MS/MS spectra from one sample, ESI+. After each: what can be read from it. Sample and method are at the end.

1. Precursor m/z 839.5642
355.2614;45, 356.2753;71, 373.2765;44 "C24H37O3+", 374.2686;50, 409.1656;73 "C24H25O6+"
431.2756;1000, 432.2719;246, 433.2729;103, 449.2642;55, 544.2608;83
-> The ion is C48H80NaO10+. A better scan would help confirm this. Retention 299 s.

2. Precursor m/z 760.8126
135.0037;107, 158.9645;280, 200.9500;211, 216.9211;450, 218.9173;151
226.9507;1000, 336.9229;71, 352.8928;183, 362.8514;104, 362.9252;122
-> Reads as salt cluster ion (C10H10O20ClNa12+). Retention 649 s.

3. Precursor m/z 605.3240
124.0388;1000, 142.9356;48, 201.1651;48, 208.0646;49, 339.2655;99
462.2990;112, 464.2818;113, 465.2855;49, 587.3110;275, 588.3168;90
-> Formula candidates: C32H49N2O7S+ 0.31. Neutral losses: H2O to 587.3110. Retention 326 s.

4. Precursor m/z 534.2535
126.0222;215 "C2H8NO3S+", 148.0036;1000, 208.0678;141, 409.2174;435, 409.2405;512
410.2253;178, 463.2654;143, 498.2224;136, 516.2415;135 "C26H39NNaO6S+ (H2O lost)", 534.2515;224 "C26H41NNaO7S+ (precursor)"
-> C26H41NNaO7S+; most likely C26H41NO7S as [M+Na]+. No structure assigned. Likely class: Steroids and steroid derivatives. A better scan would help confirm this. Retention 236 s.
Chance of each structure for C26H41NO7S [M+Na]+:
- CC(CCC(=O)NCCS(=O)(=O)O)C1CCC2C3C(O)CC4CC(=O)CCC4(C)C3CC(=O)C12C (in silico), p=0.10
- something else, p=0.90

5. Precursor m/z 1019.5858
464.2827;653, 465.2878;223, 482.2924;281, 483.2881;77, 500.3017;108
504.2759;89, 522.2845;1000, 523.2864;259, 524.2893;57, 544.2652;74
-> Ion formula probably C54H89KN2NaO12+. Another ion of the same compound would help confirm this. Retention 281 s.

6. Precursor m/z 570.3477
104.1060;131 "C5H14NO+", 124.9959;73, 184.0731;1000 "C5H15NO4P+", 185.0748;38, 258.0945;42
363.2969;42, 423.2259;36, 445.2743;117 "C23H42O6P+ (C7H11NO lost)", 570.3486;36 "C30H53NO7P+ (precursor)"
-> C30H53NO7P+; most likely C30H52NO7P as [M+H]+. No structure assigned. Likely class: Glycerophospholipids. A better scan would help confirm this. Retention 361 s.

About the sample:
Source given for the study: animalia
Mass spectrometer: maXis
Preparation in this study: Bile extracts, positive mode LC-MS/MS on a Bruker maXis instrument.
Material: bile
Method: positive mode LC-MS/MS, maXis
Title: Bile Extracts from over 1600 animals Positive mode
Tags: Bile Acids, Animals, Bile Salts
Accession: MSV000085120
